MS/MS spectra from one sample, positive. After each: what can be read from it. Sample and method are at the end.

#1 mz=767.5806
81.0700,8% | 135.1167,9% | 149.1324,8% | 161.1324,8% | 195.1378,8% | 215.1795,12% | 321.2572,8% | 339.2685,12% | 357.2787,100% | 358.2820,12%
Tentatively CC(CCC(=O)OC1CCC2(C)C(CCC3C2CC(O)C2(C)C(C(C)CCC(=O)O)CCC32)C1)C1CCC2C3CCC4CC(O)CCC4(C)C3CC(O)C12C or a related isomer (C48H78O7, [M+H]+). Class: Steroids and steroid derivatives. Estimated probability 0.51. tR 5.7 min.
Annotated peaks: m/z 81.0700 C6H9+; m/z 135.1167 C10H15+; m/z 149.1324 C11H17+; m/z 161.1324 C12H17+; m/z 195.1378 C12H19O2+; m/z 215.1795 C16H23+; m/z 321.2572 C24H33+; m/z 339.2685 C24H35O+; m/z 357.2787 C24H37O2+

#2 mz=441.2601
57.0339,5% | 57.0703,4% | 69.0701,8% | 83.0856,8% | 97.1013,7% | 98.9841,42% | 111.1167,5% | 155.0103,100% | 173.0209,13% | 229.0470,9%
Tentatively the lipid LPG O-14:1 (C20H41O8P, [M+H]+). Estimated probability 0.64. tR 5.9 min.
Annotated peaks: m/z 57.0339 C3H5O+; m/z 57.0703 C4H9+; m/z 69.0701 C5H9+; m/z 83.0856 C6H11+; m/z 97.1013 C7H13+; m/z 98.9841 H4O4P+; m/z 111.1167 C8H15+; m/z 155.0103 C3H8O5P+; m/z 173.0209 C3H10O6P+; m/z 229.0470 C6H14O7P+

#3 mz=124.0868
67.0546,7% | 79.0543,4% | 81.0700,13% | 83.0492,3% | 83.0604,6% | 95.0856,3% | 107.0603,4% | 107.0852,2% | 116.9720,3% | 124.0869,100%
Ion formula C6H10N3+; adduct and structure open. tR 6.0 min.

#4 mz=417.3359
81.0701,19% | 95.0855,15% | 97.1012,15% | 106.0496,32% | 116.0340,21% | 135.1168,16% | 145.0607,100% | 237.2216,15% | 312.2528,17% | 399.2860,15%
Tentative composition C27H45O3+. Another ion of the same compound would help confirm this. Much of the strong signal is not assigned to this ion. tR 6.0 min.

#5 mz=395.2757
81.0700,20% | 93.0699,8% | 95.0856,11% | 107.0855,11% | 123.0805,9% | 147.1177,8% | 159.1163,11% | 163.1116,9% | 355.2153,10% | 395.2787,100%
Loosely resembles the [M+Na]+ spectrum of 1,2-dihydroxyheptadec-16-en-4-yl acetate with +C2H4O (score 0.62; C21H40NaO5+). Small ions: 163.1116 C11H15O+, 159.1163 C12H15+, 123.0805 C8H11O+, 107.0855 C8H11+, 95.0856 C7H11+, 93.0699 C7H9+, 81.0700 C6H9+. tR 6.0 min.

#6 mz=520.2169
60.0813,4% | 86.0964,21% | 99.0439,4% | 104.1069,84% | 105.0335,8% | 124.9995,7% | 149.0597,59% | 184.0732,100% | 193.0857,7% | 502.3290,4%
Ranked ion formulas (unconfirmed): C26H34NO10+ (score 0.89, explains 87%). Assuming C26H34NO10+: peaks explained: 193.0857 C11H13O3+, 149.0597 C9H9O2+, 105.0335 C7H5O+, 99.0439 C5H7O2+. tR 6.0 min.

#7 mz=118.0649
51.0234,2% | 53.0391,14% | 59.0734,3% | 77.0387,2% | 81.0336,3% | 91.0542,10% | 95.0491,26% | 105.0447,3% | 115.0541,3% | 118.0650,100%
Tentative composition C8H8N+. tR 5.8 min.

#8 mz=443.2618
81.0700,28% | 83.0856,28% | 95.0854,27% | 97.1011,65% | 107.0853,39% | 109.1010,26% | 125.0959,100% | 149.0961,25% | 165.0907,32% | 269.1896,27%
Tentative composition C23H39O8+. Estimated probability 0.78. tR 5.6 min.
Annotated peaks: m/z 81.0700 C6H9+; m/z 83.0856 C6H11+; m/z 95.0854 C7H11+; m/z 97.1011 C7H13+; m/z 107.0853 C8H11+; m/z 109.1010 C8H13+; m/z 125.0959 C8H13O+; m/z 149.0961 C10H13O+; m/z 165.0907 C10H13O2+

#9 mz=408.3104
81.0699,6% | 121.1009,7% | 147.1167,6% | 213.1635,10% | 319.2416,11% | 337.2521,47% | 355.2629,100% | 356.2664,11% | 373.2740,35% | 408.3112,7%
Tentatively 7alpha-hydroxy-3-oxo-5beta-cholan-24-oate, CC(CCC(=O)O)C1CCC2C3C(O)CC4CC(=O)CCC4(C)C3CCC12C or a related isomer (C24H38O4, [M+NH4]+). Estimated probability 0.68. tR 5.8 min.
Annotated peaks: m/z 81.0699 C6H9+; m/z 121.1009 C9H13+; m/z 147.1167 C11H15+; m/z 213.1635 C16H21+ loss of C8H21NO4; m/z 319.2416 C24H31+ loss of H11NO4; m/z 337.2521 C24H33O+ loss of H9NO3; m/z 355.2629 C24H35O2+ loss of 2 H2O + NH3; m/z 373.2740 C24H37O3+ loss of H2O + NH3; m/z 408.3112 C24H42NO4+ (precursor)
Structure candidates for C24H38O4 [M+NH4]+, most likely first: Apocholic acid, CC(CCC(=O)O)C1CCC2=C3CCC4CC(O)CCC4(C)C3CC(O)C21C: 0.30; 7alpha-hydroxy-3-oxo-5beta-cholan-24-oate, CC(CCC(=O)O)C1CCC2C3C(O)CC4CC(=O)CCC4(C)C3CCC12C: 0.12; something else: 0.58

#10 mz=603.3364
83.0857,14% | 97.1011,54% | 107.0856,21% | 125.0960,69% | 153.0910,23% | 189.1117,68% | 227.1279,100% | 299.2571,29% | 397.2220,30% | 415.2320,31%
Tentative composition C30H51O12+. tR 5.6 min.
Annotated peaks: m/z 83.0857 C6H11+; m/z 97.1011 C7H13+; m/z 107.0856 C8H11+; m/z 125.0960 C8H13O+; m/z 153.0910 C9H13O2+; m/z 189.1117 C9H17O4+; m/z 227.1279 C12H19O4+; m/z 299.2571 C18H35O3+; m/z 397.2220 C21H33O7+; m/z 415.2320 C21H35O8+ loss of C9H16O4

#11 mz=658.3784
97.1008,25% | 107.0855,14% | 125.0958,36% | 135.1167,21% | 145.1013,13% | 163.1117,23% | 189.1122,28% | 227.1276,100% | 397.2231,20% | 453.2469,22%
Likely formula C33H52O12 ([M+NH4]+, ion C33H56NO12+). Estimated probability 0.77. tR 6.0 min.
Annotated peaks: m/z 97.1008 C7H13+; m/z 107.0855 C8H11+; m/z 125.0958 C8H13O+; m/z 135.1167 C10H15+; m/z 145.1013 C11H13+; m/z 163.1117 C11H15O+; m/z 189.1122 C9H17O4+; m/z 227.1276 C12H19O4+; m/z 397.2231 C21H33O7+; m/z 453.2469 C24H37O8+

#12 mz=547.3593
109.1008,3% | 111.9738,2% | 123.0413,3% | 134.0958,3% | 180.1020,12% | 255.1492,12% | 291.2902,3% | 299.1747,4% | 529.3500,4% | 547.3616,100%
Precursor loses H2O to 529.3500. Small ions: 134.0958 C9H12N+, 109.1008 C8H13+. tR 5.8 min.

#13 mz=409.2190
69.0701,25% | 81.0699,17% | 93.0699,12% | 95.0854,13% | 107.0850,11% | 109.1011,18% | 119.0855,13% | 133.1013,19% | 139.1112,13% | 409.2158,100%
Small ions: 133.1013 C10H13+, 119.0855 C9H11+, 109.1011 C8H13+, 107.0850 C8H11+, 95.0854 C7H11+, 93.0699 C7H9+, 81.0699 C6H9+, 69.0701 C5H9+. tR 5.6 min.

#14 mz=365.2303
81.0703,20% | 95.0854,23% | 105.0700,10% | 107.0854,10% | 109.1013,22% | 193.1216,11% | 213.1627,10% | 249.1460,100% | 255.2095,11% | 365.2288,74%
Small ions: 109.1013 C8H13+, 107.0854 C8H11+, 105.0700 C8H9+, 95.0854 C7H11+, 81.0703 C6H9+. tR 5.9 min.

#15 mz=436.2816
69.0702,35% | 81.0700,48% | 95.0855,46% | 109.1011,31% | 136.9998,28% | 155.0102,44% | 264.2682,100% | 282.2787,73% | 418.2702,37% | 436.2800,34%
Tentatively the lipid LPE O-16:2 (C21H42NO6P, [M+H]+). Estimated probability 0.64. tR 5.9 min.
Annotated peaks: m/z 69.0702 C5H9+; m/z 81.0700 C6H9+; m/z 95.0855 C7H11+; m/z 109.1011 C8H13+; m/z 136.9998 C3H6O4P+; m/z 155.0102 C3H8O5P+; m/z 264.2682 C18H34N+ loss of C3H9O6P; m/z 282.2787 C18H36NO+ loss of C3H7O5P; m/z 418.2702 C21H41NO5P+ loss of H2O; m/z 436.2800 C21H43NO6P+ (precursor)

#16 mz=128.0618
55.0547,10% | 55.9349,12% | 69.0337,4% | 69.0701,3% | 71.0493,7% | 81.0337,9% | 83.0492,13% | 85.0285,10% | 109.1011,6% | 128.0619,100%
No confident match or formula. tR 5.5 min.

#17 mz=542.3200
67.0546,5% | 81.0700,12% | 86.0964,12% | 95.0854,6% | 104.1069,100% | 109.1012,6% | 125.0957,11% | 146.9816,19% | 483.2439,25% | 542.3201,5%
Likely formula C26H50NO7P ([M+Na]+, ion C26H50NNaO7P+). Class: Glycerophospholipids. Estimated probability 0.94. tR 6.0 min.
Annotated peaks: m/z 67.0546 C5H7+; m/z 81.0700 C6H9+; m/z 86.0964 C5H12N+; m/z 95.0854 C7H11+; m/z 104.1069 C5H14NO+; m/z 109.1012 C8H13+; m/z 125.0957 C8H13O+; m/z 146.9816 C2H5NaO4P+; m/z 542.3201 C26H50NNaO7P+ (precursor)

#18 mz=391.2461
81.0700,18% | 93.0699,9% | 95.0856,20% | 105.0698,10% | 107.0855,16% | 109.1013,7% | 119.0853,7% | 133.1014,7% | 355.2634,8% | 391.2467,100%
Tentative composition C23H35O5+. This scan alone may not settle the call. Estimated probability 0.78. tR 5.6 min.
Annotated peaks: m/z 81.0700 C6H9+; m/z 93.0699 C7H9+; m/z 95.0856 C7H11+; m/z 105.0698 C8H9+; m/z 107.0855 C8H11+; m/z 109.1013 C8H13+; m/z 119.0853 C9H11+; m/z 133.1014 C10H13+; m/z 391.2467 C23H35O5+ (precursor)

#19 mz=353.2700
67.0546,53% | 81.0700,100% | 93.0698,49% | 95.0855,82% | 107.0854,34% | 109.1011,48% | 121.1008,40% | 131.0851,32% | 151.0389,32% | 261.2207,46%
Tentatively the lipid MG 18:3 (C21H36O4, [M+H]+). Estimated probability 0.57. tR 5.6 min.
Annotated peaks: m/z 67.0546 C5H7+; m/z 81.0700 C6H9+; m/z 93.0698 C7H9+; m/z 95.0855 C7H11+; m/z 107.0854 C8H11+; m/z 109.1011 C8H13+; m/z 121.1008 C9H13+; m/z 131.0851 C10H11+; m/z 151.0389 C8H7O3+; m/z 261.2207 C18H29O+ loss of C3H8O3

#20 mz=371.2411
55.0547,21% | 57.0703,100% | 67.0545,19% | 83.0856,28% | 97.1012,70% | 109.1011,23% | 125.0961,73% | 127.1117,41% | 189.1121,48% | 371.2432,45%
Tentative composition C20H35O6+. Estimated probability 0.88. tR 5.9 min.
Annotated peaks: m/z 55.0547 C4H7+; m/z 57.0703 C4H9+; m/z 67.0545 C5H7+; m/z 83.0856 C6H11+; m/z 97.1012 C7H13+; m/z 109.1011 C8H13+; m/z 125.0961 C8H13O+; m/z 127.1117 C8H15O+; m/z 189.1121 C9H17O4+ loss of C11H18O2; m/z 371.2432 C20H35O6+ (precursor)

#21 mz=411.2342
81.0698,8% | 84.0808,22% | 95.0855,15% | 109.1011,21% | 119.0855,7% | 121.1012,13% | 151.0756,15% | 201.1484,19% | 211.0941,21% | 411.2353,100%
Small ions: 151.0756 C9H11O2+, 121.1012 C9H13+, 119.0855 C9H11+, 109.1011 C8H13+, 95.0855 C7H11+, 84.0808 C5H10N+, 81.0698 C6H9+. Often a marker: 84.0808 (lysine or pipecolate immonium); isomers are possible. tR 5.9 min.

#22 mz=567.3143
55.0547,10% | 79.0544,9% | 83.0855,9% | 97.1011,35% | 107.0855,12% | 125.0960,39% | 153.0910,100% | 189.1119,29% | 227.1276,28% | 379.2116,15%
Ranked ion formulas (unconfirmed): C30H47O10+ (score 0.86, explains 94%). Assuming C30H47O10+: assigned ions: 379.2116 C21H31O6+, 227.1276 C12H19O4+, 189.1119 C9H17O4+, 153.0910 C9H13O2+, 125.0960 C8H13O+, 107.0855 C8H11+, 97.1011 C7H13+, 83.0855 C6H11+, 79.0544 C6H7+, 55.0547 C4H7+. tR 5.6 min.

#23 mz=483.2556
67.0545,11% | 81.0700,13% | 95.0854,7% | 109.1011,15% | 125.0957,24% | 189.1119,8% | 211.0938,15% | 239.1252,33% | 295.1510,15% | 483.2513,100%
Ranked ion formulas (unconfirmed): C23H40NaO9+ (score 0.08, explains 97%). Small ions: 125.0957 C8H13O+, 109.1011 C8H13+, 95.0854 C7H11+, 81.0700 C6H9+, 67.0545 C5H7+. tR 5.5 min.

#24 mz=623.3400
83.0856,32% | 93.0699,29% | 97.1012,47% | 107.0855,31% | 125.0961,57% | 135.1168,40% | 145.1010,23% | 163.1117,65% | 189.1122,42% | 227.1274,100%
Likely formula C31H52O11 ([M+Na]+, ion C31H52NaO11+). This scan alone may not settle the call. Estimated probability 0.74. tR 6.0 min.
Annotated peaks: m/z 83.0856 C6H11+; m/z 93.0699 C7H9+; m/z 97.1012 C7H13+; m/z 107.0855 C8H11+; m/z 125.0961 C8H13O+; m/z 135.1168 C10H15+; m/z 145.1010 C11H13+; m/z 163.1117 C11H15O+; m/z 189.1122 C9H17O4+; m/z 227.1274 C12H19O4+

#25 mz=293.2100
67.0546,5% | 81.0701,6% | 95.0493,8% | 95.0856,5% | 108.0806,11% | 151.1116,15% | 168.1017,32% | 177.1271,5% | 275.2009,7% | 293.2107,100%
Ion formula C18H29O3+; adduct and structure open. Estimated probability 0.97. tR 5.9 min.
Annotated peaks: m/z 67.0546 C5H7+; m/z 81.0701 C6H9+; m/z 95.0493 C6H7O+ loss of C12H22O2; m/z 95.0856 C7H11+ loss of C11H18O3; m/z 151.1116 C10H15O+ loss of C8H14O2; m/z 177.1271 C12H17O+ loss of C6H12O2; m/z 275.2009 C18H27O2+ loss of H2O; m/z 293.2107 C18H29O3+ (precursor)

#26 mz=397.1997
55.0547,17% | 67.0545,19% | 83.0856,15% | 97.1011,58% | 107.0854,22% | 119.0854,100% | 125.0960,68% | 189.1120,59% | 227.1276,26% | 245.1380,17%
Ranked ion formulas (unconfirmed): C24H29O5+ (score 0.79, explains 100%); C16H33N2O7S+ (score 0.11, explains 100%). Assuming C24H29O5+: fragments: 245.1380 C12H21O5+, 227.1276 C12H19O4+, 189.1120 C9H17O4+, 125.0960 C8H13O+, 119.0854 C9H11+, 107.0854 C8H11+, 97.1011 C7H13+, 83.0856 C6H11+, 67.0545 C5H7+, 55.0547 C4H7+. tR 5.6 min.

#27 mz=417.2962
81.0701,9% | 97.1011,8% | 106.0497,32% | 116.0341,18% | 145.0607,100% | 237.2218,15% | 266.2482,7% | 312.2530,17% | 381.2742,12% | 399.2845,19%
Tentative composition C21H41N2O6+. This scan alone may not settle the call. Estimated probability 0.52. tR 6.0 min.
Annotated peaks: m/z 81.0701 C6H9+; m/z 97.1011 C7H13+; m/z 106.0497 C3H8NO3+; m/z 116.0341 C4H6NO3+; m/z 145.0607 C5H9N2O3+; m/z 237.2218 C16H29O+ loss of C5H12N2O5; m/z 266.2482 C17H32NO+ loss of C4H9NO5; m/z 312.2530 C18H34NO3+ loss of C3H7NO3; m/z 381.2742 C21H37N2O4+ loss of 2 H2O; m/z 399.2845 C21H39N2O5+ loss of H2O
Structure candidates for C21H40N2O6 [M+H]+, most likely first: CCCCCCCCCCCCCC(O)CC(=O)NCC(=O)NC(CO)C(=O)O (in silico): 0.07; CC(C)CCCCCCCCCCC(O)CC(=O)NCC(=O)NC(CO)C(=O)O (in silico): 0.03; something else: 0.90

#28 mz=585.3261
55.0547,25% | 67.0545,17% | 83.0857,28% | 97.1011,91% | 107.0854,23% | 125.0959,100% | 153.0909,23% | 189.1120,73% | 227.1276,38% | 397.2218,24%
Tentative composition C30H49O11+. tR 5.6 min.
Annotated peaks: m/z 55.0547 C4H7+; m/z 67.0545 C5H7+; m/z 83.0857 C6H11+; m/z 97.1011 C7H13+; m/z 107.0854 C8H11+; m/z 125.0959 C8H13O+; m/z 153.0909 C9H13O2+; m/z 189.1120 C9H17O4+; m/z 227.1276 C12H19O4+; m/z 397.2218 C21H33O7+ loss of C9H16O4

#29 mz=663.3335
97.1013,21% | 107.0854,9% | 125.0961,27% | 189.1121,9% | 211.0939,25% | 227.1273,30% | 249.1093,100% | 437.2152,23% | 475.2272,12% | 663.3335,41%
Likely formula C33H52O12 ([M+Na]+, ion C33H52NaO12+). Another ion of the same compound would help confirm this. Estimated probability 0.72. tR 6.0 min.
Annotated peaks: m/z 97.1013 C7H13+; m/z 107.0854 C8H11+; m/z 125.0961 C8H13O+; m/z 189.1121 C9H17O4+; m/z 211.0939 C9H16NaO4+; m/z 227.1273 C12H19O4+; m/z 249.1093 C12H18NaO4+; m/z 663.3335 C33H52NaO12+ (precursor)

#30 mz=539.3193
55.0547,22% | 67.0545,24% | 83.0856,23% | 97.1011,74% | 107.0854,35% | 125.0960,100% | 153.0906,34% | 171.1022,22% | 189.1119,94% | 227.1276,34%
Tentative composition C29H47O9+. Another ion of the same compound would help confirm this. Estimated probability 0.78. tR 5.5 min.
Annotated peaks: m/z 55.0547 C4H7+; m/z 67.0545 C5H7+; m/z 83.0856 C6H11+; m/z 97.1011 C7H13+; m/z 107.0854 C8H11+; m/z 125.0960 C8H13O+; m/z 153.0906 C9H13O2+; m/z 171.1022 C9H15O3+; m/z 189.1119 C9H17O4+; m/z 227.1276 C12H19O4+

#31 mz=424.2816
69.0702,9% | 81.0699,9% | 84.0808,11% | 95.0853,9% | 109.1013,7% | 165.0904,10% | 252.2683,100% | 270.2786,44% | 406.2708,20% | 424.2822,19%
Likely the lipid LPE O-15:1 (C20H42NO6P, [M+H]+). Estimated probability 0.70. tR 5.9 min.
Annotated peaks: m/z 69.0702 C5H9+; m/z 81.0699 C6H9+; m/z 84.0808 C5H10N+; m/z 95.0853 C7H11+; m/z 109.1013 C8H13+; m/z 165.0904 C10H13O2+; m/z 252.2683 C17H34N+ loss of C3H9O6P; m/z 270.2786 C17H36NO+ loss of C3H7O5P; m/z 406.2708 C20H41NO5P+ loss of H2O; m/z 424.2822 C20H43NO6P+ (precursor)

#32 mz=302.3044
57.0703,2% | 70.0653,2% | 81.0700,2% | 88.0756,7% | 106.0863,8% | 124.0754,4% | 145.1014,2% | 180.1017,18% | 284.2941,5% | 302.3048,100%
Ion formula C18H40NO2+; adduct and structure open. tR 5.6 min.

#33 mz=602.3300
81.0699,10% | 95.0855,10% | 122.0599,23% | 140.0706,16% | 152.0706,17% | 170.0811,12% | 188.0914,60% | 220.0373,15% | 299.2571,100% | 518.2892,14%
Ranked ion formulas (unconfirmed): C26H53NO12P+ (score 0.20, explains 97%); C33H48NO9+ (score 0.13, explains 97%). Small ions: 170.0811 C8H12NO3+, 152.0706 C8H10NO2+, 140.0706 C7H10NO2+, 122.0599 C7H8NO+, 95.0855 C7H11+, 81.0699 C6H9+. tR 5.6 min.

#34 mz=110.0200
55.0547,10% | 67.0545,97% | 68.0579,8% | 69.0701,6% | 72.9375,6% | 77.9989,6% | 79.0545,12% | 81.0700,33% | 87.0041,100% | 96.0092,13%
Unassigned. tR 5.9 min.

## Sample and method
Species: Homo sapiens
MS platform: Q Exactive
Study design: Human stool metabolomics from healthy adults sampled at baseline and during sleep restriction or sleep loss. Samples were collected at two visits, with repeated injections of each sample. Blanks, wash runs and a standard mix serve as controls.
Extract: ethanol-water (9:1)
Time: visit 2
Method: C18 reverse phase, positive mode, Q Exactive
Material: stool
Treatment: baseline (normal sleep)
Title: ONR Primary - Stool
